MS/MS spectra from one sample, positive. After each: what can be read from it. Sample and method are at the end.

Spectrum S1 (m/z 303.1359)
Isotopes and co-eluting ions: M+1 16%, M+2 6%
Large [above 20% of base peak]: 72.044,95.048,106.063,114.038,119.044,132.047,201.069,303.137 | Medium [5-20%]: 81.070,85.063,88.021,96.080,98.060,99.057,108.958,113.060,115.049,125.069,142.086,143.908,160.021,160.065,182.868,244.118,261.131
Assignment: Ranked ion formulas (unconfirmed): C13H23N2O4S+ (score 0.19, explains 87%). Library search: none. RT = 259 s Collision energy 15.

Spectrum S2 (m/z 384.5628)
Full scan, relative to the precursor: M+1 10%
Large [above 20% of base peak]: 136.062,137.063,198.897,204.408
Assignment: Reads as multiply charged ion. Another ion of the same compound would help confirm this. RT = 269 s Collision energy 15.

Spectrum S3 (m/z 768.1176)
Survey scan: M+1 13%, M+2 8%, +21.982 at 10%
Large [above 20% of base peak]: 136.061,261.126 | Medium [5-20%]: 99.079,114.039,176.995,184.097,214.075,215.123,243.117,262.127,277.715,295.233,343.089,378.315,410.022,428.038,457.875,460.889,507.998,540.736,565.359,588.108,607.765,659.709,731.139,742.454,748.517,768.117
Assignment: [M+H]+ of C21H36N7O16P3S, probably Coenzyme a, CC(C)(COP(=O)(O)OP(=O)(O)OCC1OC(n2cnc3c(N)ncnc32)C(O)C1OP(=O)(O)O)C(O)C(=O)NCCC(=O)NCCS. Likely class: Purine nucleotides. RT = 641 s Collision energy 15.
Annotated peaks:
  768.117: C21H37N7O16P3S+ (precursor)
  215.123: C7H15N6O2+
Structure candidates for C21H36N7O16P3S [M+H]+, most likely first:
  Coenzyme a, CC(C)(COP(=O)(O)OP(=O)(O)OCC1OC(n2cnc3c(N)ncnc32)C(O)C1OP(=O)(O)O)C(O)C(=O)NCCC(=O)NCCS: 0.78
  CC(C)(COP(=O)(O)OP(=O)(O)OCC1OC(n2cnc3c(N)ncnc32)C(OP(=O)(O)O)C1O)C(O)C(=O)NCCC(=O)NCCS: 0.11
  CC(C)(COP(=O)(OCC1OC(n2cnc3c(N)ncnc32)C(O)C1OP(=O)(O)O)OP(=O)(O)O)C(O)C(=O)NCCC(=O)NCCS: 0.04
  CC(C)(CC(O)C(=O)NCCC(=O)NCCS)OP(=O)(O)OP(=O)(O)OCC1OC(n2cnc3c(N)ncnc32)C(O)C1OP(=O)(O)O: 0.04
  none of these: 0.03

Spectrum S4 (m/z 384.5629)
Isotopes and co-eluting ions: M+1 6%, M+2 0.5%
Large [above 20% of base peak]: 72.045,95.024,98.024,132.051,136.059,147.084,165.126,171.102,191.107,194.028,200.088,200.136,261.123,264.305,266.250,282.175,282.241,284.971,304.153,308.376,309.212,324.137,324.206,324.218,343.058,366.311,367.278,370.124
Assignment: No confident formula. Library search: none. RT = 668 s Collision energy 15.

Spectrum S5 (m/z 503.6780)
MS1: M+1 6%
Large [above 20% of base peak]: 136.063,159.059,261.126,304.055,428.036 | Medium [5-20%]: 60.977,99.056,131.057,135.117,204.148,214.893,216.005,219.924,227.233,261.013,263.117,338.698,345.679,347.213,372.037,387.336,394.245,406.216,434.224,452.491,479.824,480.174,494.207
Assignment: No confident formula. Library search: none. RT = 685 s Collision energy 15.

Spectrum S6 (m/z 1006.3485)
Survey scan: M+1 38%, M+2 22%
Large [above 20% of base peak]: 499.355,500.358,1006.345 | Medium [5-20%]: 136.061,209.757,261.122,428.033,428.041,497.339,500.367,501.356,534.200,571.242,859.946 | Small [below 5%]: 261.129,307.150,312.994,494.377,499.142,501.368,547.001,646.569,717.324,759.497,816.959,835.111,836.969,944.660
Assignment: Likely Palmityl-CoA, CCCCCCCCCCCCCCCC(=O)SCCNC(=O)CCNC(=O)C(O)C(C)(C)COP(=O)(O)OP(=O)(O)OCC1OC(n2cnc3c(N)ncnc32)C(O)C1OP(=O)(O)O or a close isomer (C37H66N7O17P3S, [M+H]+). RT = 687 s Collision energy 15.
Structure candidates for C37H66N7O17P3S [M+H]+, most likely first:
  isopalmitoyl-CoA, CC(C)CCCCCCCCCCCCC(=O)SCCNC(=O)CCNC(=O)C(O)C(C)(C)COP(=O)(O)OP(=O)(O)OCC1OC(n2cnc3c(N)ncnc32)C(O)C1OP(=O)(O)O: 0.19
  Palmityl-CoA, CCCCCCCCCCCCCCCC(=O)SCCNC(=O)CCNC(=O)C(O)C(C)(C)COP(=O)(O)OP(=O)(O)OCC1OC(n2cnc3c(N)ncnc32)C(O)C1OP(=O)(O)O: 0.14
  methylpentadecanoyl-CoA, CCCCCCCCCCCCCC(C)C(=O)SCCNC(=O)CCNC(=O)C(O)C(C)(C)COP(=O)(O)OP(=O)(O)OCC1OC(n2cnc3c(N)ncnc32)C(O)C1OP(=O)(O)O: 0.07
  CCCCCCCCCCCCCCCC(=O)OC(C(=O)NCCC(=O)NCCS)C(C)(C)COP(=O)(O)OP(=O)(O)OCC1OC(n2cnc3c(N)ncnc32)C(O)C1OP(=O)(O)O: 0.04
  CCCCCCCCCCCCCCC(=O)CSCCNC(=O)CCNC(=O)C(O)C(C)(C)COP(=O)(O)OP(=O)(O)OCC1OC(n2cnc3c(N)ncnc32)C(O)C1OP(=O)(O)O: 0.04
  none of these: 0.52

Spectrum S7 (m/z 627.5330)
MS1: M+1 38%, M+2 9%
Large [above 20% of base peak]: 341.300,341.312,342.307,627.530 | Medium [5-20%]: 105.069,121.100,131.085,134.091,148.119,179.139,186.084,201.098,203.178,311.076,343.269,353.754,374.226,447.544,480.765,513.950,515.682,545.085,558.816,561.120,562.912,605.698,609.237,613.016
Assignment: Best ion formula, uncertain: C41H71O4+. A better scan would help confirm this. Some main peaks are unassigned, so the spectrum may be mixed. RT = 691 s Collision energy 15.

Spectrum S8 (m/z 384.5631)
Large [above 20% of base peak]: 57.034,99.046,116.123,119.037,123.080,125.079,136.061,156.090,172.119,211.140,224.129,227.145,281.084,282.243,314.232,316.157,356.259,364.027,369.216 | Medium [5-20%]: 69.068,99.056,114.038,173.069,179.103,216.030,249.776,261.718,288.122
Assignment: No confident formula. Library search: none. RT = 691 s Collision energy 15.

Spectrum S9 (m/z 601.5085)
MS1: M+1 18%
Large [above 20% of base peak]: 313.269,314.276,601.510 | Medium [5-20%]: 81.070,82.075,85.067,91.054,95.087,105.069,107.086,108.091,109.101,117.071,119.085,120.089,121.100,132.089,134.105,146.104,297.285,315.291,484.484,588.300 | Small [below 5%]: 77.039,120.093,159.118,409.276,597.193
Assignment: No confident formula. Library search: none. RT = 795 s Collision energy 15.

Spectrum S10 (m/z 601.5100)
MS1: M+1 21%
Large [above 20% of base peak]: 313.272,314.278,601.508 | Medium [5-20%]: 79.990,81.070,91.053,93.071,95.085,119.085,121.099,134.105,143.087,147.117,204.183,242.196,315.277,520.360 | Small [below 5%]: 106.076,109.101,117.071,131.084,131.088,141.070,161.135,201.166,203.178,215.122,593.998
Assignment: Ranked ion formulas (unconfirmed): C34H69N2O6+ (score 0.09, explains 85%). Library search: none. RT = 820 s Collision energy 15.

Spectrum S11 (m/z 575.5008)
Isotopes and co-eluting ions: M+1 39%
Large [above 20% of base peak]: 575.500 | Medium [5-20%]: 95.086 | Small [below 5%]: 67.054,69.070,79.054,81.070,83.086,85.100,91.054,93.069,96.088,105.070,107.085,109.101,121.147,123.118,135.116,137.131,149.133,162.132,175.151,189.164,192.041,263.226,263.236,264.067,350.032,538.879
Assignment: Best ion formula, uncertain: C37H67O4+. A better scan would help confirm this. RT = 856 s Collision energy 15.
Annotated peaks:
  575.500: C37H67O4+ (precursor)
  263.236: C18H31O+
  189.164: C14H21+
  149.133: C11H17+
  137.131: C10H17+
  135.116: C10H15+
  109.101: C8H13+
  107.085: C8H11+
  105.070: C8H9+
  95.086: C7H11+
  93.069: C7H9+
  91.054: C7H7+
  85.100: C6H13+
  83.086: C6H11+
  81.070: C6H9+
  79.054: C6H7+
  69.070: C5H9+
  67.054: C5H7+

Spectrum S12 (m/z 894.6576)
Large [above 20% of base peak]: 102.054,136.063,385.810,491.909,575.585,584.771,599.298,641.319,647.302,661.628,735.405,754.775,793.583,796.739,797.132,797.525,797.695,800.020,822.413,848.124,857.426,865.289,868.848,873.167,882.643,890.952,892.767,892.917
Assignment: No confident formula. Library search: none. The spectrum may be mixed. RT = 888 s Collision energy 15.

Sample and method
Acquired on: Waters SYNAPT G2-S
